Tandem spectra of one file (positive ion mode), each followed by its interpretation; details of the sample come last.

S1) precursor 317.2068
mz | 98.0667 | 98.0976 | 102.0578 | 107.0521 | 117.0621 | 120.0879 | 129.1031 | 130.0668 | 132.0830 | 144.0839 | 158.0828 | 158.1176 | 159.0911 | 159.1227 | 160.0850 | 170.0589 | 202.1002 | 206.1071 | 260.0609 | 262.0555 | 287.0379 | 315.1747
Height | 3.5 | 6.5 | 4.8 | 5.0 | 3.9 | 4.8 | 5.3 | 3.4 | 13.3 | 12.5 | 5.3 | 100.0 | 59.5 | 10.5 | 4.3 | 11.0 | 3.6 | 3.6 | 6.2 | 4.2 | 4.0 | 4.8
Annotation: C15H29N2O5+; most likely C15H28N2O5 as [M+H]+. No structure assigned. Class: Carboxylic acids and derivatives. It comes off at 191 s.
Peaks: 98.0976: C6H12N+ | 129.1031: C6H13N2O+ | 158.0828: C7H12NO3+ | 158.1176: C8H16NO2+ | 159.0911: C10H11N2+ | 170.0589: C8H10O4+•

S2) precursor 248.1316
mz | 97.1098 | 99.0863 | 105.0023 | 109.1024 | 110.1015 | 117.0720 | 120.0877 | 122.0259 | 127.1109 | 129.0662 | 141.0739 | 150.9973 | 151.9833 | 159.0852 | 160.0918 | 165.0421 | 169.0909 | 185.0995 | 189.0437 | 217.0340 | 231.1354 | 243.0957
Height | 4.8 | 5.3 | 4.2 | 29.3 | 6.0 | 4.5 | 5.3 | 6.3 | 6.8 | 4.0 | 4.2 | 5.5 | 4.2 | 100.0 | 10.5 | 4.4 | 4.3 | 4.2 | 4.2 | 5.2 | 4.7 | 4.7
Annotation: Ion formula probably C11H22NO3S+. It comes off at 192 s.
Peaks: 109.1024: C8H13+ | 141.0739: C8H13S+ | 159.0852: C8H15OS+ | 185.0995: C10H17OS+

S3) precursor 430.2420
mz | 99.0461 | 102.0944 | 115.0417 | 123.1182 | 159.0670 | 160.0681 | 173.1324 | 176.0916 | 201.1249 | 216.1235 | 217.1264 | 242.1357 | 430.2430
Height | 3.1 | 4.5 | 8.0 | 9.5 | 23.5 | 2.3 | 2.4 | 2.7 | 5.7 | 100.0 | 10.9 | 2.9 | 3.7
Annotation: Tentatively COC(=O)CCC(=O)OCCN1C(C)(C)CC(OC(=O)CCC(=O)OC)CC1(C)C (C21H35NO8, [M+H]+). A better scan would help confirm this. It comes off at 193 s.
Candidates for C21H35NO8 [M+H]+, with the chance of each: COC(=O)CCC(=O)OCCN1C(C)(C)CC(OC(=O)CCC(=O)OC)CC1(C)C 0.60 | none of these 0.40
Peaks: 123.1182: C9H15+ | 216.1235: C10H18NO4+ | 430.2430: precursor

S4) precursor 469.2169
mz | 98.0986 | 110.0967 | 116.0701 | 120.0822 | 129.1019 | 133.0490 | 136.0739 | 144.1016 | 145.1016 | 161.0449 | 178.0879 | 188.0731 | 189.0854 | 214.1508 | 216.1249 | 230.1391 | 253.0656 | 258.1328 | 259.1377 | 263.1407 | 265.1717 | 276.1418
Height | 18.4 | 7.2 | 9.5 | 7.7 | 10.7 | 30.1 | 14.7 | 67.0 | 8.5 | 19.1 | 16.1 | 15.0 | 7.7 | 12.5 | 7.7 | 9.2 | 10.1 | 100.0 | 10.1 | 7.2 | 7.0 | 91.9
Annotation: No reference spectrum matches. Formula: undetermined. By mass alone: 145.1016 C11H13+, 120.0822 C8H10N+, 116.0701 C5H10NO2+, 110.0967 C7H12N+. It comes off at 194 s.

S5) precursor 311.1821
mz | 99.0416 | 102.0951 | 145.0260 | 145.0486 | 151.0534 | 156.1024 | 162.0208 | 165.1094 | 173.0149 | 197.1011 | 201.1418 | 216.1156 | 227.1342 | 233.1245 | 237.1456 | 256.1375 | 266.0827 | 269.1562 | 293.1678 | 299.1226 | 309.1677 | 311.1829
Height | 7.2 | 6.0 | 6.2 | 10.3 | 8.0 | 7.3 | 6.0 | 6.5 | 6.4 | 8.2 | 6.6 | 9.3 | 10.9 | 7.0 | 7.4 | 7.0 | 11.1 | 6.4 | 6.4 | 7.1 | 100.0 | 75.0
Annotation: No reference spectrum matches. Ranked ion formulas (unconfirmed): C12H27N2O7+ (score 0.16, explains 29%). It comes off at 195 s.

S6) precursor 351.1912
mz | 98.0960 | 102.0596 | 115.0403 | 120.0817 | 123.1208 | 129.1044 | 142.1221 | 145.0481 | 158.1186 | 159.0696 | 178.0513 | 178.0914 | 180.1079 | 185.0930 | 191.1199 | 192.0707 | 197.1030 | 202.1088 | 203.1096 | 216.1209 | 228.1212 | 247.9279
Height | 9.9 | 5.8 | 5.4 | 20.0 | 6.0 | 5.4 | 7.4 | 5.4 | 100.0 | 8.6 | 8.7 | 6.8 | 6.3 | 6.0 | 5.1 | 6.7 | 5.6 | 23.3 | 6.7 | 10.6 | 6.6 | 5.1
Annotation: C18H27N2O5+; most likely C18H26N2O5 as [M+H]+. No structure assigned. It comes off at 195 s.
Candidates for C18H26N2O5 [M+H]+, with the chance of each: CC(C)CC(NC(C)C(=O)O)C(=O)NC(Cc1ccccc1)C(=O)O 0.18 | CC(C)CC(NC(C)C(=O)NC(Cc1ccccc1)C(=O)O)C(=O)O 0.04 | none of these 0.78
Peaks: 98.0960: C6H12N+ | 115.0403: C5H7O3+ | 120.0817: C8H10N+ | 142.1221: C8H16NO+ | 158.1186: C8H16NO2+ | 178.0513: C9H8NO3+ | 185.0930: C8H13N2O3+ | 202.1088: C9H16NO4+

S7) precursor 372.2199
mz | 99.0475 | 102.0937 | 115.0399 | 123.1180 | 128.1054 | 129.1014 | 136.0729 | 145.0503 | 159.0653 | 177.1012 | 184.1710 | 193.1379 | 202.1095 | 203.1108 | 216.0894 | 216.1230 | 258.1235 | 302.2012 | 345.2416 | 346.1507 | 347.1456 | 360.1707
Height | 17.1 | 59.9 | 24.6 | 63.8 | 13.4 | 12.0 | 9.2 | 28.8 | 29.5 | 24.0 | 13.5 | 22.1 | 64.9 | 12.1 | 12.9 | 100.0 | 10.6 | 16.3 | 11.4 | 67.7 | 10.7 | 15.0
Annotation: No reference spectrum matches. Formula: undetermined. By mass alone: 123.1180 C9H15+, 115.0399 C5H7O3+. It comes off at 197 s.

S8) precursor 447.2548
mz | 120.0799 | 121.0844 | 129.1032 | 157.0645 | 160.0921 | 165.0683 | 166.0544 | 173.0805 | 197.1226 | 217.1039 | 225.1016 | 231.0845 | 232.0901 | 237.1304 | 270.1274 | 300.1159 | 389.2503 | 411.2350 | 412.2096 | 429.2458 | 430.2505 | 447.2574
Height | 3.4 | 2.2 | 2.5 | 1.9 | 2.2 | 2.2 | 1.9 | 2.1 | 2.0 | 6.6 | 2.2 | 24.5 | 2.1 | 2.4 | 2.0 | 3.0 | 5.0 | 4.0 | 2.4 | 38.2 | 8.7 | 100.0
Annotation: C20H40NaO9+; most likely C20H40O9 as [M+Na]+. No structure assigned. A better scan would help confirm this. It comes off at 198 s.
Peaks: 157.0645: C11H9O+ | 173.0805: C8H13O4+ | 231.0845: C8H16NaO6+ | 389.2503: C18H38NaO7+ | 429.2458: C20H38NaO8+ | 447.2574: precursor

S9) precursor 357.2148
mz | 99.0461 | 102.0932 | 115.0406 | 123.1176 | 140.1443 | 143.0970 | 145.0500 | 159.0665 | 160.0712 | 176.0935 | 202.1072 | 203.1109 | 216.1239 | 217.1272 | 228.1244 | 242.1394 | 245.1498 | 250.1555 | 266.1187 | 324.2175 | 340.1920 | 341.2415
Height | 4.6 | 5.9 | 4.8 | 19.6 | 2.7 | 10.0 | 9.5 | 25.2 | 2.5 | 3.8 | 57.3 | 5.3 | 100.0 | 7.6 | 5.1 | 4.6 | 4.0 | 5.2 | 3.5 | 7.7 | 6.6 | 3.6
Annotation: Probably not a sample metabolite as such: magnesium adduct ion, MgC17H34N2O2Cl+. It comes off at 201 s.

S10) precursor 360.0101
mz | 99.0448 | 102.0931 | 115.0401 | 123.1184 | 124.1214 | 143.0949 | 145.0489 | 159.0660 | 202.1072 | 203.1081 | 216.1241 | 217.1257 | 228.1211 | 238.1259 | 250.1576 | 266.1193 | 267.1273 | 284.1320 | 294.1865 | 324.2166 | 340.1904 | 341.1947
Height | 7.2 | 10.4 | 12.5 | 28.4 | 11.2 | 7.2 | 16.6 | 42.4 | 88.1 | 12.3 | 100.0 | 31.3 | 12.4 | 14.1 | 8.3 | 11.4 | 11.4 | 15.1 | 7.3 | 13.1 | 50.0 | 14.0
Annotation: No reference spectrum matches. Formula: undetermined. By mass alone: 115.0401 C5H7O3+, 99.0448 C5H7O2+. It comes off at 202 s.

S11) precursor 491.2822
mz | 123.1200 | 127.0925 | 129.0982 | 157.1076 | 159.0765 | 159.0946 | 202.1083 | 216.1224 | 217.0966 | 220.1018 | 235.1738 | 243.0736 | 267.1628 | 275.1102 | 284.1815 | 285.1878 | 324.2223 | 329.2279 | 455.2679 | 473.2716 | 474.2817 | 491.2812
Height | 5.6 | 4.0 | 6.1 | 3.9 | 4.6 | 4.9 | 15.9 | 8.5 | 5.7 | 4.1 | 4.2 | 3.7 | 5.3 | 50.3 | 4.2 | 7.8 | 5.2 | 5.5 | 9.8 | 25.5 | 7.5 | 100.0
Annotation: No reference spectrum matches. Formula: undetermined. Precursor loses H2O to 473.2716. By mass alone: 159.0765 C6H11N2O3+. It comes off at 204 s.

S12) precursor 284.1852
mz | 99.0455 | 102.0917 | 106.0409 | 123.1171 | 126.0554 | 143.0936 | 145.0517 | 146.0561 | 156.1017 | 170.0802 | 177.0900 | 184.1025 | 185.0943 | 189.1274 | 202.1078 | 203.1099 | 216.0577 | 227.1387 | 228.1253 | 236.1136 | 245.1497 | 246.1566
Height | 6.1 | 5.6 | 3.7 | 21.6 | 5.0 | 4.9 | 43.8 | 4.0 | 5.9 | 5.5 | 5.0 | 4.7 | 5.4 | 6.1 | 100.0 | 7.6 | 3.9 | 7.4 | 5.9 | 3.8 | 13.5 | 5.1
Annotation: Ion formula probably C15H26NO4+. It comes off at 208 s.
Peaks: 99.0455: C5H7O2+ | 102.0917: C5H12NO+ | 123.1171: C9H15+ | 126.0554: C6H8NO2+ | 145.0517: C9H7NO+• | 156.1017: C8H14NO2+ | 189.1274: C13H17O+ | 202.1078: C9H16NO4+ | 228.1253: C11H18NO4+

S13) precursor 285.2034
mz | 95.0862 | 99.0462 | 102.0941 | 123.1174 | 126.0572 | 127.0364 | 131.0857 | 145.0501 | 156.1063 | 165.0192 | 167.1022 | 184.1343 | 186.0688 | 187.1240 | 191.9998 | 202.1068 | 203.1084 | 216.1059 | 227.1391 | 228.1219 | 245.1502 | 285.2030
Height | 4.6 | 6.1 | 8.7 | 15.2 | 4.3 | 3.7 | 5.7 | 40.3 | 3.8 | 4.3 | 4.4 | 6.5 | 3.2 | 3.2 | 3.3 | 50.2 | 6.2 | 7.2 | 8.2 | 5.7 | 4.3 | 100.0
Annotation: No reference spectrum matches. Formula: undetermined. It comes off at 211 s.

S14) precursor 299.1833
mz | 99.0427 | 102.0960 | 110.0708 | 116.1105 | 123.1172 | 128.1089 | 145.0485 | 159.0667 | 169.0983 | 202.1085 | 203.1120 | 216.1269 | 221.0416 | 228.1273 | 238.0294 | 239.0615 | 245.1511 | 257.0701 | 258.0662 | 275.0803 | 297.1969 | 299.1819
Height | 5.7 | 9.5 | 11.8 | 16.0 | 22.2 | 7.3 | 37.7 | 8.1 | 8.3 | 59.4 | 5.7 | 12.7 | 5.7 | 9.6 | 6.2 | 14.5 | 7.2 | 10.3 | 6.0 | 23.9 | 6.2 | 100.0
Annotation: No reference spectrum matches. Formula: undetermined. By mass alone: 123.1172 C9H15+. It comes off at 218 s.

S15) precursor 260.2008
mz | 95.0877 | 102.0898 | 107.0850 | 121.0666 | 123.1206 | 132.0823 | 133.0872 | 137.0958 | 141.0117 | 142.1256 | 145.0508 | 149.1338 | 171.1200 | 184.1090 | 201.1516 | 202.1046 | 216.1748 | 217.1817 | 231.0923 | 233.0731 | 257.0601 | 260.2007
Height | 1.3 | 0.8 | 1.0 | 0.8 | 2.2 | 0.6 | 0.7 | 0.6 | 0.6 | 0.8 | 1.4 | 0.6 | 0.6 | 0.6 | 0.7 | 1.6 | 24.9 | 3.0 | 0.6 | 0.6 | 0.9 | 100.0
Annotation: C17H26NO+; most likely C17H25NO as [M+H]+. No structure assigned. A better scan would help confirm this. It comes off at 218 s.
Peaks: 216.1748: C15H22N+ | 260.2007: precursor

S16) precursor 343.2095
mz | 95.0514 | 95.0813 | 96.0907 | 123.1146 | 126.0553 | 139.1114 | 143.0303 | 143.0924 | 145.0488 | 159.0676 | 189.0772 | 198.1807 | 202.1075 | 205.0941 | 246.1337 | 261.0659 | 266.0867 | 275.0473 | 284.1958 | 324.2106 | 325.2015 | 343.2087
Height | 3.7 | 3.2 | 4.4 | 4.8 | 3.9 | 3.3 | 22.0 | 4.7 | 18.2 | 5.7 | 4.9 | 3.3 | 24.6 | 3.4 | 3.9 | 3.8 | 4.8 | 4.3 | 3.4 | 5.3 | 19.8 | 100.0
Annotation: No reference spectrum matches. Formula: undetermined. Precursor loses H2O to 325.2015. By mass alone: 143.0924 C5H11N4O+. It comes off at 222 s.

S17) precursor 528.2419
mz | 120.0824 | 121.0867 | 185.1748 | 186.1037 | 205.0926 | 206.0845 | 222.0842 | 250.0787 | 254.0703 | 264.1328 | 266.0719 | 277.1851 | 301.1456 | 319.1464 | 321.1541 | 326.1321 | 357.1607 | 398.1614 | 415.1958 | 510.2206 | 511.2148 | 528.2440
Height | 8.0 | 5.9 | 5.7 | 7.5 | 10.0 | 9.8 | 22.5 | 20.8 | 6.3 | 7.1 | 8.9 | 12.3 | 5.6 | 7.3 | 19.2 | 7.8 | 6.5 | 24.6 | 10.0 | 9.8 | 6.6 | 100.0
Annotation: C24H35N5NaO7+; most likely C24H35N5O7 as [M+Na]+. No structure assigned. Class: Carboxylic acids and derivatives. A better scan would help confirm this. It comes off at 222 s.
Peaks: 121.0867: C5H13O3+ | 186.1037: C11H12N3+ | 206.0845: C14H10N2+• | 250.0787: C6H12N5O6+ | 277.1851: C20H23N+• | 301.1456: C18H21O4+ | 321.1541: C13H22N4NaO4+ | 415.1958: C19H28N4NaO5+ | 511.2148: C24H32N4NaO7+ | 528.2440: precursor

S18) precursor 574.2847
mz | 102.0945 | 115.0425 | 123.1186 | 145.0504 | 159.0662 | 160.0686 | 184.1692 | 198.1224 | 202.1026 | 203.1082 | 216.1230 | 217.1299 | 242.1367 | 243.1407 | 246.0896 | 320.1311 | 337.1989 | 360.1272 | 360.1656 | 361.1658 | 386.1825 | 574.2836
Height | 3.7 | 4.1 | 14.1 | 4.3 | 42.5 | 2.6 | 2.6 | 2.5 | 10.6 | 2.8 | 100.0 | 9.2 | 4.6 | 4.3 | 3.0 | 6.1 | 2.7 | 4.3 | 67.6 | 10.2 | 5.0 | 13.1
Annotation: Ion formula probably C27H44NO12+. It comes off at 227 s.
Peaks: 145.0504: C6H9O4+ | 159.0662: C7H11O4+ | 216.1230: C10H18NO4+ | 360.1656: C16H26NO8+ | 386.1825: C18H28NO8+ | 574.2836: precursor

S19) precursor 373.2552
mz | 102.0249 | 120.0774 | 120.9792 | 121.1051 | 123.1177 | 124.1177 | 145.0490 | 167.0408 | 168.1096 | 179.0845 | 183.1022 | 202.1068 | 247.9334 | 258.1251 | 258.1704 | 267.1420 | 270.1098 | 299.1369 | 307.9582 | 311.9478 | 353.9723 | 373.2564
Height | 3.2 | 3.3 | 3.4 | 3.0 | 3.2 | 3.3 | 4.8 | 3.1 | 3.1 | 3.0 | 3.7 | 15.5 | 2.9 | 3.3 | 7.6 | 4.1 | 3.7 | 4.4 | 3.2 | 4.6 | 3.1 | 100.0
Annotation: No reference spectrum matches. Formula: undetermined. By mass alone: 123.1177 C9H15+. It comes off at 228 s.

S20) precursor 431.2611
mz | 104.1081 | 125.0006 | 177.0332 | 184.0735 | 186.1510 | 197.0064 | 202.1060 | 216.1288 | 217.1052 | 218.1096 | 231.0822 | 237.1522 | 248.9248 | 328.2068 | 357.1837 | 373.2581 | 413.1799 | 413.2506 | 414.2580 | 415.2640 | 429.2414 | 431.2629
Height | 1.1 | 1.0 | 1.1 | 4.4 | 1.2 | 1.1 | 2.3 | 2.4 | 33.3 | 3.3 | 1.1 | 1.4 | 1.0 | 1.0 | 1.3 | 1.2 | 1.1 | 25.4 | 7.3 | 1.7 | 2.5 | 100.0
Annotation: C20H40NaO8+; most likely C20H40O8 as [M+Na]+. No structure assigned. A better scan would help confirm this. It comes off at 230 s.
Peaks: 184.0735: C9H12O4+• | 217.1052: C8H18NaO5+ | 413.2506: C20H38NaO7+ | 431.2629: precursor

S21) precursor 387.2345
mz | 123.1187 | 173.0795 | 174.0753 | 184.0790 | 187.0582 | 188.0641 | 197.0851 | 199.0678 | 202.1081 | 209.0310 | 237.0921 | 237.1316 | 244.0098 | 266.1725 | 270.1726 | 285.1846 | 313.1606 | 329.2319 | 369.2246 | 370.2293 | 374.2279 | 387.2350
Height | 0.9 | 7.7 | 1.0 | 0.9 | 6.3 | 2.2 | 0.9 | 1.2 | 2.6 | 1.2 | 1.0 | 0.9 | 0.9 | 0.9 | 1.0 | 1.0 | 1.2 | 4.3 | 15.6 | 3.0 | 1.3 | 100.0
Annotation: Ion formula probably C18H36NaO7+. It comes off at 230 s.
Candidates for C18H36O7 [M+Na]+, with the chance of each: [(2R,3R,4R,5S)-2,3,4,5,6-pentahydroxyhexyl] dodecanoate, CCCCCCCCCCCC(=O)OCC(O)C(O)C(O)C(O)CO 0.18 | none of these 0.82
Peaks: 173.0795: C6H14NaO4+ | 187.0582: C6H12NaO5+ | 369.2246: C18H34NaO6+ | 387.2350: precursor

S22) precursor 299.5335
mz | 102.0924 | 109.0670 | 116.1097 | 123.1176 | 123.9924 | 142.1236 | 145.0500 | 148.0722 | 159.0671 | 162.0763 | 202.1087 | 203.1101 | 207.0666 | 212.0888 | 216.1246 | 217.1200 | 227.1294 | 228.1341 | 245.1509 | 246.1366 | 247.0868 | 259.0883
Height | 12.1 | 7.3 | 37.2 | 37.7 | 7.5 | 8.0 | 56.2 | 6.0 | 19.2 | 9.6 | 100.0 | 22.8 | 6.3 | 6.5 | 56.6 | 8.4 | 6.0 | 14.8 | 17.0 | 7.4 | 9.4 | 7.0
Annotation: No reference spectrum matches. Formula: undetermined. It comes off at 235 s.

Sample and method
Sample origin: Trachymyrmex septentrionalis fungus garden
Acquired on: maXis
Sample metadata: method: C18 reversed phase, ESI positive, maXis Q-TOF; material: fungus garden; extract: dichloromethane:methanol 2:1
Project: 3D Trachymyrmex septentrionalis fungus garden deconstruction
